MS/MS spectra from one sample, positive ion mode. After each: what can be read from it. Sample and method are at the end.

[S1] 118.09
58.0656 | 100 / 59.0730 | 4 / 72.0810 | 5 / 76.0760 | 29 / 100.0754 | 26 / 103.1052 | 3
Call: Unknown. tR 338 s.

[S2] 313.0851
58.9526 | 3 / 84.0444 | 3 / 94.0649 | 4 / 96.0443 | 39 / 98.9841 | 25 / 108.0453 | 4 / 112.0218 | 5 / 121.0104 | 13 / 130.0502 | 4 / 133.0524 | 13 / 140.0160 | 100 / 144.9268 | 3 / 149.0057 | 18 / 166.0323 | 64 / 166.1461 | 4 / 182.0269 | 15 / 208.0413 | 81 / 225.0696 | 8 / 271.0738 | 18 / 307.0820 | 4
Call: Small ions: 96.0443 C5H6NO+. tR 338 s.

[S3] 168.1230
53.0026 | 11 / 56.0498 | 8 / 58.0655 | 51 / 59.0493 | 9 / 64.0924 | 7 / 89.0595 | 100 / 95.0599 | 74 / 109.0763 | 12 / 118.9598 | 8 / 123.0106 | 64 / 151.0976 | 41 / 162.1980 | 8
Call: Small ions: 151.0976 C7H11N4+, 109.0763 C6H9N2+. tR 334 s.

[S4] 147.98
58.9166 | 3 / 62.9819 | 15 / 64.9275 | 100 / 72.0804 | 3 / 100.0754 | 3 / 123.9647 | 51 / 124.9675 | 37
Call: Likely inorganic or metal-containing ion. Confidence 0.80. tR 332 s.

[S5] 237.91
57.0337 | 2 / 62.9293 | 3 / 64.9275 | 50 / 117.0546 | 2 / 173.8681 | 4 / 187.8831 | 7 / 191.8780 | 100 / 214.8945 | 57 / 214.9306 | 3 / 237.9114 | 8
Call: Likely inorganic or metal-containing ion. Confidence 0.80. tR 339 s.

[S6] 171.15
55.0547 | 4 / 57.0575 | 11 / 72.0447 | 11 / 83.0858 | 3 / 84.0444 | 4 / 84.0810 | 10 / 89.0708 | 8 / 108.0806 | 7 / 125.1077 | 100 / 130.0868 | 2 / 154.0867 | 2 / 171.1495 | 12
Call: Small ions: 125.1077 C7H13N2+, 89.0708 C3H9N2O+, 84.0810 C5H10N+, 72.0447 C3H6NO+. tR 332 s.

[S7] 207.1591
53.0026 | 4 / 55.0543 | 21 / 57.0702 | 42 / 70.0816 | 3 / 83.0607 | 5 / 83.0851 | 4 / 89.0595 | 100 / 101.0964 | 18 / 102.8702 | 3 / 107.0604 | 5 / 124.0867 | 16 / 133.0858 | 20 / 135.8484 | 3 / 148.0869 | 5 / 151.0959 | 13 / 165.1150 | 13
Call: Small ions: 133.0858 C6H13O3+, 124.0867 C6H10N3+, 101.0964 C6H13O+, 89.0595 C4H9O2+, 83.0607 C4H7N2+, 57.0702 C4H9+. Possible markers: 133.0858 (polyethylene glycol unit), 89.0595 (polyethylene glycol unit). tR 334 s.

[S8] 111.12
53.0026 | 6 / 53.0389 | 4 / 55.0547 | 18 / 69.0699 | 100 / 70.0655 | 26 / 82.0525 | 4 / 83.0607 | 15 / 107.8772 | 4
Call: No confident match or formula. tR 326 s.

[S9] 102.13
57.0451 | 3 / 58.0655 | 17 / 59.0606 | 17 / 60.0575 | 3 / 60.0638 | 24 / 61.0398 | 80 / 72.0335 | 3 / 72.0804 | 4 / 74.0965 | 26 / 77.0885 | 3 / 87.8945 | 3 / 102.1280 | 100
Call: Small ions: 58.0655 C3H8N+. tR 329 s.

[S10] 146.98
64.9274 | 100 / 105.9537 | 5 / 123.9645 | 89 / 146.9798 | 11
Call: Likely inorganic or metal-containing ion. Confidence 0.80. tR 328 s.

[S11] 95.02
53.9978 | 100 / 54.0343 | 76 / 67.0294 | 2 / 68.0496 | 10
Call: No annotation. tR 334 s.

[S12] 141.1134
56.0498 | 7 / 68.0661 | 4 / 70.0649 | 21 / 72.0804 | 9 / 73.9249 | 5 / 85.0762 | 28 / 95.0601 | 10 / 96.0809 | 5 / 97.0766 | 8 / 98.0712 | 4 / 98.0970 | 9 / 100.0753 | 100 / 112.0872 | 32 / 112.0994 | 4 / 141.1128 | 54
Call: Small ions: 112.0872 C5H10N3+, 100.0753 C5H10NO+, 96.0809 C6H10N+, 95.0601 C5H7N2+, 85.0762 C4H9N2+, 72.0804 C4H10N+, 70.0649 C4H8N+, 56.0498 C3H6N+. Possible markers: 70.0649 (proline immonium). tR 336 s.

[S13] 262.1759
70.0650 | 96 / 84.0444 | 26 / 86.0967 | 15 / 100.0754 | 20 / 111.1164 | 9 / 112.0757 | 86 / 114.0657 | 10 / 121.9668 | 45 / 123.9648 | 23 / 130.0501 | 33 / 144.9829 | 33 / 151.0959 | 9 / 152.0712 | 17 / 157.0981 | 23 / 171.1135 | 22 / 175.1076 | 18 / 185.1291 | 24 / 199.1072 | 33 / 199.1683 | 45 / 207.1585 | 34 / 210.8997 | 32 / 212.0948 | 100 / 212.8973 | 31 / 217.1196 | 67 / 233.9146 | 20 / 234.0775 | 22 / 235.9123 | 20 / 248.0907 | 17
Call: Small ions: 130.0501 C5H8NO3+, 112.0757 C6H10NO+, 100.0754 C5H10NO+, 86.0967 C5H12N+, 84.0444 C4H6NO+, 70.0650 C4H8N+. Possible markers: 86.0967 (leucine or isoleucine immonium), 84.0444 (glutamate or glutamine fragment), 70.0650 (proline immonium). tR 336 s.

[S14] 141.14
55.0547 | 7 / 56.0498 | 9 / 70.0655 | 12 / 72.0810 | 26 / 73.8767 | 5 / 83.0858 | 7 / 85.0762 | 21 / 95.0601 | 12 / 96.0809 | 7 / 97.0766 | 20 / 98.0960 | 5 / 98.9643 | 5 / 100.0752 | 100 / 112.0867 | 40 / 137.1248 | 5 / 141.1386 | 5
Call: Small ions: 98.0960 C6H12N+, 96.0809 C6H10N+, 85.0762 C4H9N2+, 83.0858 C6H11+, 72.0810 C4H10N+, 70.0655 C4H8N+, 56.0498 C3H6N+, 55.0547 C4H7+. tR 330 s.

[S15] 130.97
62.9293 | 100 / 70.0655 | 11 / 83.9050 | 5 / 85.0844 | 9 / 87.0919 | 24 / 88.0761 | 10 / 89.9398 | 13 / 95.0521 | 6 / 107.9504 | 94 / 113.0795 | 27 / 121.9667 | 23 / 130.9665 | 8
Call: Likely inorganic or metal-containing ion. Confidence 0.80. tR 331 s.

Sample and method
Organism: Homo sapiens
Instrument: Q Exactive
Extract: chloroform/methanol/water (1:3:1)
Clinical group: resistant hypertension patients
Smoking: NonSmoker
Method: pHILIC, Q Exactive, positive mode MS/MS
Material: urine
Project: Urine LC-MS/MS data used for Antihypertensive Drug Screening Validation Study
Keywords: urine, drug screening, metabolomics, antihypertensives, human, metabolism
